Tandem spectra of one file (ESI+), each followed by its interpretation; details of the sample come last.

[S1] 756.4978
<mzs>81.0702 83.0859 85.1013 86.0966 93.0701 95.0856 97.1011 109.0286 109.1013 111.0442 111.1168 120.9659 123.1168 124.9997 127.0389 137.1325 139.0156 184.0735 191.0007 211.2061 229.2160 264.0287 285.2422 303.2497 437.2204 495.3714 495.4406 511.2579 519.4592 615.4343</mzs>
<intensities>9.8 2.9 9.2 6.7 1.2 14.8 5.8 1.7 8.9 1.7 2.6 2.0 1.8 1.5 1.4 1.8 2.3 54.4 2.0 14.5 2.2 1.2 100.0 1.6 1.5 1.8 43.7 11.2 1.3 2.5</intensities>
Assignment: Small ions: 109.1013 C8H13+, 97.1011 C7H13+, 95.0856 C7H11+, 86.0966 C5H12N+, 85.1013 C6H13+, 81.0702 C6H9+. Formula candidates: C44H71NO7P+ (96% of fragment height). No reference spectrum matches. RT 352 s.

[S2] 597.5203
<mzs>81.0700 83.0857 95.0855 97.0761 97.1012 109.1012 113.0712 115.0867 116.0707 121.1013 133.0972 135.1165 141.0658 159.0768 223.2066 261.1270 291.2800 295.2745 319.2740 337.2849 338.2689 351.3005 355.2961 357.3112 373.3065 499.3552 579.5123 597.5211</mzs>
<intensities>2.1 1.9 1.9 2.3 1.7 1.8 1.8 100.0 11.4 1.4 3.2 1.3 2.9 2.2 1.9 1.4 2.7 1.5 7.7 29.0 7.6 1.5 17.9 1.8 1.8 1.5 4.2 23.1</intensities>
<assignment>"" "" "" "" "" "" "" "C5H11N2O+" "C5H10NO2+" "" "" "" "" "" "" "" "" "" "C20H35N2O+" "C20H37N2O2+" "C20H36NO3+" "" "C20H39N2O3+" "" "" "" "" "C35H69N2O5+ (precursor)"</assignment>
Assignment: Likely formula C35H68N2O5 ([M+H]+, ion C35H69N2O5+). RT 354 s.
Structure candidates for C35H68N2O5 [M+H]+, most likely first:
  CCCCCCCCCCCCC(CC(=O)NC(CCCN)C(=O)O)OC(=O)CCCCCCCCCCCC(C)C (in silico) (7%)
  CC(C)CCCCCCCCCCCC(=O)OC(CCCCCCCCCC(C)C)CC(=O)NC(CCCN)C(=O)O (in silico) (5%)
  other (88%)

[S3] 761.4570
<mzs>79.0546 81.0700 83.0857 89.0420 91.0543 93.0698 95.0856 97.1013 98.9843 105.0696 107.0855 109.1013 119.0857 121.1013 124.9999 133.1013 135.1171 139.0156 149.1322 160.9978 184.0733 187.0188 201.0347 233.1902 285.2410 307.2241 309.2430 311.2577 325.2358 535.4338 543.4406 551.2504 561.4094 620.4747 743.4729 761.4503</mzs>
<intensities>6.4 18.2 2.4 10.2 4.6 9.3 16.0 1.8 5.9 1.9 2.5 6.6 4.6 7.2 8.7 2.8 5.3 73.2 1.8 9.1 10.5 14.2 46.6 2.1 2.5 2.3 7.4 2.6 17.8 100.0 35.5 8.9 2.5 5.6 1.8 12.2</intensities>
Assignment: Small ions: 135.1171 C10H15+, 121.1013 C9H13+, 109.1013 C8H13+, 95.0856 C7H11+, 93.0698 C7H9+, 81.0700 C6H9+, 79.0546 C6H7+. No confident formula. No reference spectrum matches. RT 353 s.

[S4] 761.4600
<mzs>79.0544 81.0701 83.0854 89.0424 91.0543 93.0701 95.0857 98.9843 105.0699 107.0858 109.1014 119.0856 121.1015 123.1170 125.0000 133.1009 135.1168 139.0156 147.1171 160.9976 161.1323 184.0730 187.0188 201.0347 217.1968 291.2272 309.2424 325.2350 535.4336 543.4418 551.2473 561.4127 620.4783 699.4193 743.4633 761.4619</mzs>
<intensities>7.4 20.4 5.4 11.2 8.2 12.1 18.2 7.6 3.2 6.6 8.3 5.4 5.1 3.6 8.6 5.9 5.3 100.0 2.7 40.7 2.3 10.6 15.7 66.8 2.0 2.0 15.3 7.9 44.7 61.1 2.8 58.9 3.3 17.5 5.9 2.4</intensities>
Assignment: Small ions: 135.1168 C10H15+, 133.1009 C10H13+, 121.1015 C9H13+, 119.0856 C9H11+, 109.1014 C8H13+, 107.0858 C8H11+, 95.0857 C7H11+, 93.0701 C7H9+, 91.0543 C7H7+, 83.0854 C6H11+, 81.0701 C6H9+, 79.0544 C6H7+. No confident formula. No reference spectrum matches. RT 358 s.

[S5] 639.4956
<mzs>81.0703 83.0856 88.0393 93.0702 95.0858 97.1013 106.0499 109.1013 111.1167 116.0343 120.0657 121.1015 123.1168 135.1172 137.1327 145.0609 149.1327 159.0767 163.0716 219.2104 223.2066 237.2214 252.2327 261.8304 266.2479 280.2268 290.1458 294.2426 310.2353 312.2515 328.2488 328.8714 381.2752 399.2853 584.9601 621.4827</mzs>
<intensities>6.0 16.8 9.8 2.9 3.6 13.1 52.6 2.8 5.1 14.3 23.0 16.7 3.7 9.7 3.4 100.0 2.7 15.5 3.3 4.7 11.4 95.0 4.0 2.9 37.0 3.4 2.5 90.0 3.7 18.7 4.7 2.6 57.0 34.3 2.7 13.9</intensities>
<assignment>"C6H9+" "C6H11+" "C3H6NO2+" "" "" "C7H13+" "C3H8NO3+" "" "C8H15+" "C4H6NO3+" "C4H10NO3+" "C9H13+" "" "C10H15+" "" "C5H9N2O3+" "" "C6H11N2O3+" "" "C16H27+" "C15H27O+" "C16H29O+" "C16H30NO+" "" "C17H32NO+" "" "" "C18H32NO2+" "" "" "C18H34NO4+" "" "C21H37N2O4+" "C21H39N2O5+" "" "C36H65N2O6+"</assignment>
Assignment: Likely formula C36H66N2O7 ([M+H]+, ion C36H67N2O7+). Class: Carboxylic acids and derivatives. RT 360 s.
Structure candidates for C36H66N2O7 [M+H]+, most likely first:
  CC(C)CCCCCCCC=CCCC(=O)OC(CCCCCCCCCCC(C)C)CC(=O)NCC(=O)NC(CO)C(=O)O (30%)
  CCCCCC=CCCCCCCCC(=O)OC(CCCCCCCC)CCCCCCC(=O)NCC(=O)NC(CO)C(=O)O (11%)
  other (59%)

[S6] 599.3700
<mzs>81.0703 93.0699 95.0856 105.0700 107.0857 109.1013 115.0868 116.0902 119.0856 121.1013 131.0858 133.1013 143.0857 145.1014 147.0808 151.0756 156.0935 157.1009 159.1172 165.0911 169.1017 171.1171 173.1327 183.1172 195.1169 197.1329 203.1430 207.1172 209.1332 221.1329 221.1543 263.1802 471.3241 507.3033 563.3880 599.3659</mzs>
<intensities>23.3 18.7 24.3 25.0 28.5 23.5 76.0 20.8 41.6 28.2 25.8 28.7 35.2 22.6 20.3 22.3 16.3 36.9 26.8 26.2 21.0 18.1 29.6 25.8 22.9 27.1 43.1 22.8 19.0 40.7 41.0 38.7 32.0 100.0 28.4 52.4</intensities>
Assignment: Small ions: 173.1327 C13H17+, 171.1171 C13H15+, 169.1017 C13H13+, 165.0911 C10H13O2+, 159.1172 C12H15+, 157.1009 C12H13+, 151.0756 C9H11O2+, 145.1014 C11H13+, 143.0857 C11H11+, 133.1013 C10H13+, 131.0858 C10H11+, 121.1013 C9H13+, 119.0856 C9H11+, 115.0868 C5H11N2O+, 109.1013 C8H13+, 107.0857 C8H11+, 105.0700 C8H9+, 95.0856 C7H11+, 93.0699 C7H9+, 81.0703 C6H9+. No confident formula. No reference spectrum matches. RT 353 s.

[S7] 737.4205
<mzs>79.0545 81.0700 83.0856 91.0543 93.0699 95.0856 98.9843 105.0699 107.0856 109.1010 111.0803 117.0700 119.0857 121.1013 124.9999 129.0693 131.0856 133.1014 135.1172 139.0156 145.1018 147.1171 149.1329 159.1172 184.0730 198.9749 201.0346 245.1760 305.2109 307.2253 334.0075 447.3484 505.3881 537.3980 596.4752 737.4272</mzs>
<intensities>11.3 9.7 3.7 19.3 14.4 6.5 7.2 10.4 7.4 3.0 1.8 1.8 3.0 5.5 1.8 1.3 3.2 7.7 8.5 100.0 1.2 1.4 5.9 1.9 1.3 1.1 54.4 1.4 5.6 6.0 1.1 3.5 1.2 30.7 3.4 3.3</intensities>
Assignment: Small ions: 149.1329 C11H17+, 135.1172 C10H15+, 133.1014 C10H13+, 121.1013 C9H13+, 107.0856 C8H11+, 105.0699 C8H9+, 95.0856 C7H11+, 93.0699 C7H9+, 91.0543 C7H7+, 81.0700 C6H9+, 79.0545 C6H7+. No confident formula. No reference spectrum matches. RT 353 s.

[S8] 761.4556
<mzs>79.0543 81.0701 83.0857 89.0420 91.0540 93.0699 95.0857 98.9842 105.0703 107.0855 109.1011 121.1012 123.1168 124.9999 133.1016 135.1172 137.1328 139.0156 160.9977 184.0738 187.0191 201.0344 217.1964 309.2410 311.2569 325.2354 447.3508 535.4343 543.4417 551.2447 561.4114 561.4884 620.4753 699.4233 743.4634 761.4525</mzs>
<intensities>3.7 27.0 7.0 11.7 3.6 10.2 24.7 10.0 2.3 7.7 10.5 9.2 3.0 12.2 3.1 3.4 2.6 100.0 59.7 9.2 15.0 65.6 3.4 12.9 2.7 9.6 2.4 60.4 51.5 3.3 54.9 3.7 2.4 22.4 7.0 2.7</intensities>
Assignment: Small ions: 121.1012 C9H13+, 109.1011 C8H13+, 107.0855 C8H11+, 95.0857 C7H11+, 93.0699 C7H9+, 83.0857 C6H11+, 81.0701 C6H9+. No confident formula. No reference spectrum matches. RT 357 s.

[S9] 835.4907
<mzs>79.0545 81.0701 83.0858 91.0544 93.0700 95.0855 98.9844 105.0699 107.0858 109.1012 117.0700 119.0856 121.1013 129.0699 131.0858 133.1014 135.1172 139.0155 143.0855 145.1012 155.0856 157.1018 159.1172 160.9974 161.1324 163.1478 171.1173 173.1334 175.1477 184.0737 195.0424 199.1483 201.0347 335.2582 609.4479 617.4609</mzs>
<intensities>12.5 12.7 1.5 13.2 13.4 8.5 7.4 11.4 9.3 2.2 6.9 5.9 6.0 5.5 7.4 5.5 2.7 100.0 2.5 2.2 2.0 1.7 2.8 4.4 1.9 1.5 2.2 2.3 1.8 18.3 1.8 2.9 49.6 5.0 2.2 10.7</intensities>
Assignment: Small ions: 133.1014 C10H13+, 131.0858 C10H11+, 129.0699 C10H9+, 121.1013 C9H13+, 119.0856 C9H11+, 117.0700 C9H9+, 107.0858 C8H11+, 105.0699 C8H9+, 95.0855 C7H11+, 93.0700 C7H9+, 91.0544 C7H7+, 81.0701 C6H9+, 79.0545 C6H7+. No confident formula. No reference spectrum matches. RT 353 s.

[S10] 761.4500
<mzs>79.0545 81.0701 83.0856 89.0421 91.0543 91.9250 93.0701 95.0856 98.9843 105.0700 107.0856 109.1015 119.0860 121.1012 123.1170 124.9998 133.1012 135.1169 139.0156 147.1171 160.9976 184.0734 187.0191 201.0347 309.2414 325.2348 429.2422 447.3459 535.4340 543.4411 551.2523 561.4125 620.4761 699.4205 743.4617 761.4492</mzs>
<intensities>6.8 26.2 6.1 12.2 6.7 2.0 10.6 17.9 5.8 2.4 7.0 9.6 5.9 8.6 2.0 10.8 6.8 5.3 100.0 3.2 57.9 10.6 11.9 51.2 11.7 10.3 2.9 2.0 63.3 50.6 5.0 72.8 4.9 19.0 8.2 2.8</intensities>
<assignment>"C6H7+" "C6H9+" "C6H11+" "C4H9S+" "C7H7+" "" "C7H9+" "C7H11+" "" "" "C8H11+" "C8H13+" "C9H11+" "C9H13+" "" "" "C10H13+" "C10H15+" "" "" "" "C9H12O4+•" "" "" "" "C17H34NaO4+" "" "" "C31H60NaO5+" "C35H59O4+" "C25H43O11S+" "C32H58NaO6+" "" "" "" "C37H70NaO12S+ (precursor)"</assignment>
Assignment: Best ion formula, uncertain: C37H70NaO12S+. This scan alone may not settle the call. RT 357 s.

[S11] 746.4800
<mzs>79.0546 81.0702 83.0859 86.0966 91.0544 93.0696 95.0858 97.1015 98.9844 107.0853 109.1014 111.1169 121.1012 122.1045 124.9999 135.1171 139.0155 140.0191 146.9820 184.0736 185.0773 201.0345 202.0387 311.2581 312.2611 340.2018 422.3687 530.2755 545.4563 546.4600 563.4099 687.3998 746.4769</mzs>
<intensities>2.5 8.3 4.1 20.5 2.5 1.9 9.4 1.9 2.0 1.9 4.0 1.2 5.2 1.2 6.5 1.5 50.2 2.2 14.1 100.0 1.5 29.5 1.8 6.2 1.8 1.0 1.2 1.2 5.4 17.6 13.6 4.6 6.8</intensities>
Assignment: Small ions: 121.1012 C9H13+, 95.0858 C7H11+, 86.0966 C5H12N+, 81.0702 C6H9+. No confident formula. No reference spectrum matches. RT 357 s.

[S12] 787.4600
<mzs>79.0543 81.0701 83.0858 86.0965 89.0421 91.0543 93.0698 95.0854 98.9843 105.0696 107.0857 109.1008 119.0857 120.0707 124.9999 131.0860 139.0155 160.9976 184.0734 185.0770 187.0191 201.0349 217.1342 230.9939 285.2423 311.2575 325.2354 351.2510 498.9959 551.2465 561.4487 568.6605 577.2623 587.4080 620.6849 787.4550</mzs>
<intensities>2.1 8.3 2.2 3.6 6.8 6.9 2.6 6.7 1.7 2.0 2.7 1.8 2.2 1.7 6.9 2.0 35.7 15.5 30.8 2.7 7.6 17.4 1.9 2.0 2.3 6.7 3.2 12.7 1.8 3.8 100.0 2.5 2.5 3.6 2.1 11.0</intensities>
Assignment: Small ions: 95.0854 C7H11+, 91.0543 C7H7+, 81.0701 C6H9+. No confident formula. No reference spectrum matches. RT 352 s.

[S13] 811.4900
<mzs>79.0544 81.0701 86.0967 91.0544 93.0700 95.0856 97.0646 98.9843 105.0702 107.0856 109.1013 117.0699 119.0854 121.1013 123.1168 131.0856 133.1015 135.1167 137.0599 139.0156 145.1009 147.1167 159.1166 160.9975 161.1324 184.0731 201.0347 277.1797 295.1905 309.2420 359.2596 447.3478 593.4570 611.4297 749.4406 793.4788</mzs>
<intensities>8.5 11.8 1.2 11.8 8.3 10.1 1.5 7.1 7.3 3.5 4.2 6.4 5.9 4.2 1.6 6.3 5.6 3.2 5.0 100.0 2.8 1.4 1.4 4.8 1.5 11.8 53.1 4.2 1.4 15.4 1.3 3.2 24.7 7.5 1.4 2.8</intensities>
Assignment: Small ions: 133.1015 C10H13+, 131.0856 C10H11+, 119.0854 C9H11+, 117.0699 C9H9+, 105.0702 C8H9+, 95.0856 C7H11+, 93.0700 C7H9+, 91.0544 C7H7+, 81.0701 C6H9+, 79.0544 C6H7+. No confident formula. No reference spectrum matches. RT 356 s.

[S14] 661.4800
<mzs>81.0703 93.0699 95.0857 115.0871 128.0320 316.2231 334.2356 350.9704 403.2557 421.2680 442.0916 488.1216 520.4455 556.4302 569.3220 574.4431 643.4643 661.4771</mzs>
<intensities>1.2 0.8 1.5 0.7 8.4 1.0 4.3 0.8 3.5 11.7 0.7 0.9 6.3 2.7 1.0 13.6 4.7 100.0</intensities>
<assignment>"C6H9+" "C7H9+" "C7H11+" "C5H11N2O+" "C3H7NNaO3+" "" "C18H33NNaO3+" "" "" "C21H38N2NaO5+" "" "" "" "" "" "C33H61NNaO5+" "C36H64N2NaO6+" "C36H66N2NaO7+ (precursor)"</assignment>
Assignment: [M+Na]+ of C36H66N2O7; a weak lead is CC(C)CCCCCCCC=CCCC(=O)OC(CCCCCCCCCCC(C)C)CC(=O)NCC(=O)NC(CO)C(=O)O or something close to it. Class: Carboxylic acids and derivatives. RT 352 s.
Structure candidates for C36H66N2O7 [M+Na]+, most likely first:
  CC(C)CCCCCCCC=CCCC(=O)OC(CCCCCCCCCCC(C)C)CC(=O)NCC(=O)NC(CO)C(=O)O (51%)
  CCCCCC=CCCCCCCCC(=O)OC(CCCCCCCC)CCCCCCC(=O)NCC(=O)NC(CO)C(=O)O (13%)
  other (36%)

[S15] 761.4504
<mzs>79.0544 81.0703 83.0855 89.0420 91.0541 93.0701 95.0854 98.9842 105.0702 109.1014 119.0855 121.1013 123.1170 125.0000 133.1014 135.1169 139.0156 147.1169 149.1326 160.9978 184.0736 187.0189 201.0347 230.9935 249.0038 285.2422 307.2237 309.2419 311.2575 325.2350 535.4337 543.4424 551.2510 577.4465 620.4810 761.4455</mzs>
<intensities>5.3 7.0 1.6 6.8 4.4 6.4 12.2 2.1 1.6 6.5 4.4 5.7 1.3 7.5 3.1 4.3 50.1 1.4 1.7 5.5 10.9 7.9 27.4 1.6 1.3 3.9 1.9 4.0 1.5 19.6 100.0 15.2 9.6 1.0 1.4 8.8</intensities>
<assignment>"C6H7+" "C6H9+" "" "C4H9S+" "C7H7+" "C7H9+" "C7H11+" "" "" "C8H13+" "C9H11+" "C9H13+" "" "" "" "C10H15+" "" "" "" "" "C9H12O4+•" "" "" "" "" "" "" "C19H33O3+" "" "C17H34NaO4+" "C31H60NaO5+" "C35H59O4+" "" "" "" "C37H70NaO12S+ (precursor)"</assignment>
Assignment: Tentatively the lipid SQDG 28:0 (C37H70O12S, [M+Na]+). This scan alone may not settle the call. RT 351 s.

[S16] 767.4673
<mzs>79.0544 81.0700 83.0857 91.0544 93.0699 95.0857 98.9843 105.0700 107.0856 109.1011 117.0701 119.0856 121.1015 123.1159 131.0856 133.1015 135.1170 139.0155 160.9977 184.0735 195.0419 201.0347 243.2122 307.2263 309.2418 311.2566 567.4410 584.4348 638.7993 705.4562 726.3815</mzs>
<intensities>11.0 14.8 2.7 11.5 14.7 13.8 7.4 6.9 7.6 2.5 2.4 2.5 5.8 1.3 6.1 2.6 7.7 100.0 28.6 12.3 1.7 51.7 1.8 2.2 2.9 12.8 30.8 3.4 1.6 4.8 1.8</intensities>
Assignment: Small ions: 135.1170 C10H15+, 131.0856 C10H11+, 121.1015 C9H13+, 107.0856 C8H11+, 105.0700 C8H9+, 95.0857 C7H11+, 93.0699 C7H9+, 91.0544 C7H7+, 81.0700 C6H9+, 79.0544 C6H7+. No confident formula. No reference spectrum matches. RT 355 s.

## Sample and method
Instrument: Q-Exactive
Run type: blank
Dataset: Pseudonitzschia Metabolomes
Accession: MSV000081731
